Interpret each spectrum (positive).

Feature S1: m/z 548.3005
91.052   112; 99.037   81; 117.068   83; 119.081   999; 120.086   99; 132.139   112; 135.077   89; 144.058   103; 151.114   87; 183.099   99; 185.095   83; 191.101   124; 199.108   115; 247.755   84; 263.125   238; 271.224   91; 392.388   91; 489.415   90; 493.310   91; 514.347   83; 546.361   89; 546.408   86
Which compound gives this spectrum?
Fragments with one fitting formula: 132.139 C7H18NO+. RT = 518 s

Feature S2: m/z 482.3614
104.100   87; 120.077   91; 134.990   80; 166.055   84; 167.117   84; 180.125   86; 184.070   160; 192.155   83; 196.202   90; 204.161   93; 222.083   97; 255.004   98; 292.225   80; 310.310   999 "C20H40NO+"; 311.314   318; 317.200   89; 335.200   100; 339.124   104; 339.288   98 "C21H39O3+"; 382.322   84; 393.369   83; 443.274   86
What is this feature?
Ion formula probably C24H53NO6P+. The call may need more than this one scan. RT = 424 s

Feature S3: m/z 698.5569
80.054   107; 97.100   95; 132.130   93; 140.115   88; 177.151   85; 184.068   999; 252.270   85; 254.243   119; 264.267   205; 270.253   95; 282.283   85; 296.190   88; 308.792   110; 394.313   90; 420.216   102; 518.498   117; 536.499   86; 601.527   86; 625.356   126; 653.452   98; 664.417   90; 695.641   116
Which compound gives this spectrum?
Ion formula probably C40H76NO8+. Some main peaks are unassigned, so the spectrum may be mixed. RT = 641 s

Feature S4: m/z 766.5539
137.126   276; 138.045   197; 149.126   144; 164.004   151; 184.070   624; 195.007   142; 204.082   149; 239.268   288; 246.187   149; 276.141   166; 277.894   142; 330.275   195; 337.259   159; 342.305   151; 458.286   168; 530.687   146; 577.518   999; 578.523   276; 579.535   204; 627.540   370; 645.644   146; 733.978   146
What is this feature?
Ion formula probably C40H81NO10P+. This scan alone may not settle the call. RT = 800 s

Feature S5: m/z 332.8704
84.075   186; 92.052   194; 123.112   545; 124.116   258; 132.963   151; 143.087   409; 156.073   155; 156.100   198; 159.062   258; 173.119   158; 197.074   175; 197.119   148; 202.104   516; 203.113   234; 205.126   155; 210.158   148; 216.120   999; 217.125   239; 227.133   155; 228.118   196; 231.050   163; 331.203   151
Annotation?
No confident match or formula. RT = 238 s

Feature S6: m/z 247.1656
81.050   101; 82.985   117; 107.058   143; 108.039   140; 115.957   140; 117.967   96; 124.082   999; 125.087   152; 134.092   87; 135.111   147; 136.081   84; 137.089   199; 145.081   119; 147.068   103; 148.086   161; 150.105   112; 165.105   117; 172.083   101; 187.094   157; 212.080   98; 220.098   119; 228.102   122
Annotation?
Ion formula probably C12H19N6+. The call may need more than this one scan. Some main peaks are unassigned, so the spectrum may be mixed. RT = 749 s

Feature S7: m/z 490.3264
84.039   114; 84.075   116; 95.079   109; 100.037   110 "C2H7NNaO2+"; 110.936   123; 145.995   144; 149.107   116; 155.064   98; 177.131   98; 221.062   89; 236.167   102; 297.190   98; 319.225   112 "C20H31O3+"; 341.199   102; 346.274   169 "C22H36NO2+"; 363.150   135; 368.347   109; 370.008   96; 415.203   93; 429.283   175; 447.285   999 "C21H45NaO6P+ loss of C2H5N"; 490.331   87 "precursor"
Best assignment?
Ion formula probably C23H50NNaO6P+. This ion alone may not settle the call. RT = 451 s

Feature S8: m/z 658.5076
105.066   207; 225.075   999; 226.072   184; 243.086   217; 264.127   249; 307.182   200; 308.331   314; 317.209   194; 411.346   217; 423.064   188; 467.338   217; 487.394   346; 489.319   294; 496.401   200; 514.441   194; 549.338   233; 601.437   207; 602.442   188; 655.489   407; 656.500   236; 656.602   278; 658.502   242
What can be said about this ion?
Neutral losses: C4H8 to 602.442. RT = 691 s

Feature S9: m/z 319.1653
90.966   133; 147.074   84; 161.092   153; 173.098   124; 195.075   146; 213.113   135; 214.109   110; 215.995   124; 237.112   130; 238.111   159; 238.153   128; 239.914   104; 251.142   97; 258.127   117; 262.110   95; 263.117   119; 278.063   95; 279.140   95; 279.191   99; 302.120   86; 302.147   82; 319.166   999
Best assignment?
Ion formula probably C20H24NaO2+. This ion alone may not settle the call. Some main peaks are unassigned, so the spectrum may be mixed. RT = 703 s

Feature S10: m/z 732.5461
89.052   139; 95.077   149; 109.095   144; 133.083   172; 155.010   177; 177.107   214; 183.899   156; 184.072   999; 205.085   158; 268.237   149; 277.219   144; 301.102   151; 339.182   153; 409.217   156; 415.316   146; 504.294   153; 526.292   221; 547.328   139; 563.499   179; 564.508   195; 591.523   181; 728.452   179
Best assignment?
Ion formula probably C40H79NO8P+. This scan alone may not settle the call. RT = 441 s

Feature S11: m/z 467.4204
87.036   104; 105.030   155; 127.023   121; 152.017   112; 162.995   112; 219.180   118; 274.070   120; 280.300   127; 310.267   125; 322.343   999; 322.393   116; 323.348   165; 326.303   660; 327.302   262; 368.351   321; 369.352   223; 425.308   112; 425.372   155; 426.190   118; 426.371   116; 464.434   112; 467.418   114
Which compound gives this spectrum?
Neutral losses: C3H6 to 425.372. Ranked ion formulas (unconfirmed): C28H55N2O3+ 0.35. RT = 615 s

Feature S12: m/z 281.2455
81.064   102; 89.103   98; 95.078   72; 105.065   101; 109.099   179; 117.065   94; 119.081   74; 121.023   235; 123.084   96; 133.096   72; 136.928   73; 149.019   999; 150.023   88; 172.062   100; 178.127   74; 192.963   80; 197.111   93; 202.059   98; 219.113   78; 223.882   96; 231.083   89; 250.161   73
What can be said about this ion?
Ion formula probably C18H33O2+. The call may need more than this one scan. Some main peaks are unassigned, so the spectrum may be mixed. RT = 441 s

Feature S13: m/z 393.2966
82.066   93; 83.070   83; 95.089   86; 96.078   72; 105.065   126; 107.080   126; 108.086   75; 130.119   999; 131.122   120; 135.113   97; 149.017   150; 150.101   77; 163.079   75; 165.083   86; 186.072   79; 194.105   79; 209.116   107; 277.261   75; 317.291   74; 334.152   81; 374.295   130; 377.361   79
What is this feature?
Ion formula probably C22H42NaO4+. This scan alone may not settle the call. Some main peaks are unassigned, so the spectrum may be mixed. RT = 579 s

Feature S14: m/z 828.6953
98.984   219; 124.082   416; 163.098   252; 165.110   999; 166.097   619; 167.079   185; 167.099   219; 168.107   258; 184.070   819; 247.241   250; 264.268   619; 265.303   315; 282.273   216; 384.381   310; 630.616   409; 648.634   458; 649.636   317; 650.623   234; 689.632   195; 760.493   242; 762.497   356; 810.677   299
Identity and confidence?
Neutral losses: H2O to 810.677, C6H12O6 to 648.634. RT = 789 s

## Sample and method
Source given for the study: Homo sapiens
MS platform: maXis
Preparation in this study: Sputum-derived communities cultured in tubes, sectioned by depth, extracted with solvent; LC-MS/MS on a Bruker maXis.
Run details: material: sputum culture section
Study: 3D WinCF Tubes
Keywords: cystic fibrosis
